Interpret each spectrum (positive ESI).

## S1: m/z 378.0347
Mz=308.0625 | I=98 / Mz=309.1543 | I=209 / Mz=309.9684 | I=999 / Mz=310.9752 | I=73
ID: Likely inorganic or metal-containing ion. A better scan would help confirm this. Retention time: 41.2 min. CE 35.

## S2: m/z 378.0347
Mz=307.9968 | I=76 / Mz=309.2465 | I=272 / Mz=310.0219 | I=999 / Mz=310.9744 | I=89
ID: Likely inorganic or metal-containing ion. A better scan would help confirm this. Retention time: 41.4 min. CE 35.

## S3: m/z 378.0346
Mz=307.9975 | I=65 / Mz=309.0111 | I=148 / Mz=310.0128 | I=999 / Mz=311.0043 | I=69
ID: Likely inorganic or metal-containing ion. A better scan would help confirm this. Retention time: 41.3 min. CE 35.

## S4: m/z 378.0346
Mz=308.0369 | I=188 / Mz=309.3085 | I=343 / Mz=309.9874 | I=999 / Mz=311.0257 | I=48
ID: Likely inorganic or metal-containing ion. A better scan would help confirm this. Retention time: 41.3 min. CE 35.

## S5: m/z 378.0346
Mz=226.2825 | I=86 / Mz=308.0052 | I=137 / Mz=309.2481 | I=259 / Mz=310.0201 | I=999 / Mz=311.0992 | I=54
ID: Likely inorganic or metal-containing ion. A better scan would help confirm this. Retention time: 41.5 min. CE 35.

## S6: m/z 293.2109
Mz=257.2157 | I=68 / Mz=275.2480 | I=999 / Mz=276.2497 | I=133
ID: Best ion formula, uncertain: C18H29O3+. A better scan would help confirm this. Some main peaks are unassigned, so the spectrum may be mixed. Retention time: 41.4 min. CE 35.

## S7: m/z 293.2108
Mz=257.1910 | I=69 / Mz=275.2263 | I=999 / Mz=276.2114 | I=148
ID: Best ion formula, uncertain: C18H29O3+. A better scan would help confirm this. Some main peaks are unassigned, so the spectrum may be mixed. Retention time: 41.5 min. CE 35.

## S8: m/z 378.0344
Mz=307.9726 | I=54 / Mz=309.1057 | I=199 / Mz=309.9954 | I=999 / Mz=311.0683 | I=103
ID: Likely inorganic or metal-containing ion. A better scan would help confirm this. Retention time: 41.1 min. CE 35.

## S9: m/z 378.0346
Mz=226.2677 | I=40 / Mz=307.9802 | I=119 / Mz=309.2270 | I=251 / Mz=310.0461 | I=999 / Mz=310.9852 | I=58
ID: Likely inorganic or metal-containing ion. A better scan would help confirm this. Retention time: 41.5 min. CE 35.

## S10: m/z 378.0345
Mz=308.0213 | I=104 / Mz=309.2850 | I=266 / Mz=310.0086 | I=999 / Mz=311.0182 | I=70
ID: Likely inorganic or metal-containing ion. A better scan would help confirm this. Retention time: 41.2 min. CE 35.

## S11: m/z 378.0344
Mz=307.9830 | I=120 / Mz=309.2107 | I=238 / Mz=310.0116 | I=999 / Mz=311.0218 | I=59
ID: Likely inorganic or metal-containing ion. A better scan would help confirm this. Retention time: 41.4 min. CE 35.

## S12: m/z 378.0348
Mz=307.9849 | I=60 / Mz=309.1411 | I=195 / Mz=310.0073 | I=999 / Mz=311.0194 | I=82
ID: Likely inorganic or metal-containing ion. A better scan would help confirm this. Retention time: 41.3 min. CE 35.

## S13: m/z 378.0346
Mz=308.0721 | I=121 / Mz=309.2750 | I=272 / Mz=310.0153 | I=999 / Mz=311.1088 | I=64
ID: Likely inorganic or metal-containing ion. A better scan would help confirm this. Retention time: 41.4 min. CE 35.

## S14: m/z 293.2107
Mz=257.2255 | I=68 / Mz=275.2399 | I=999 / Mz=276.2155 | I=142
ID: Best ion formula, uncertain: C18H29O3+. A better scan would help confirm this. Some main peaks are unassigned, so the spectrum may be mixed. Retention time: 41.5 min. CE 35.

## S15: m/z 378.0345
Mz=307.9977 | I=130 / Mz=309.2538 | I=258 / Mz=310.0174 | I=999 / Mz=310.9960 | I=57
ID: Likely inorganic or metal-containing ion. A better scan would help confirm this. Retention time: 41.2 min. CE 35.

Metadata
Listed for the study as a whole: Jatropha curcas, blank sample
MS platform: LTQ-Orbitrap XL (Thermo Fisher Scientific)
Run details: dev stage: stage 2; tissue: fruit; organism: Jatropha curcas
Title: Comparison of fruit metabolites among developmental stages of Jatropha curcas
